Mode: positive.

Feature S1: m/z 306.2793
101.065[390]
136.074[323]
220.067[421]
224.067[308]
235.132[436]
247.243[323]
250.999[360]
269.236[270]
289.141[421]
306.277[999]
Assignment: Tentative composition C18H37NNaO+. This ion alone may not settle the call. RT 478 s.

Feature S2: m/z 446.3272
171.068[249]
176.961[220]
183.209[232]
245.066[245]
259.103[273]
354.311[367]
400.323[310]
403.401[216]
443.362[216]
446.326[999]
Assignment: Tentative composition C27H44NO4+. Some main peaks are unassigned, so the spectrum may be mixed. RT 489 s.

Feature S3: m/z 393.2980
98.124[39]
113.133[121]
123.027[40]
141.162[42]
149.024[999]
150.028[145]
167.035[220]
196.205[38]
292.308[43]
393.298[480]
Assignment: Tentative composition C22H42NaO4+. The call may need more than this one scan. RT 515 s.

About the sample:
Acquired on: maXis
Method: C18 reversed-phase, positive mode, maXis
Run type: blank
Study: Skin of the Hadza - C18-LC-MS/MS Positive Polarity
Keywords: food, honey, plants, environment
Accession: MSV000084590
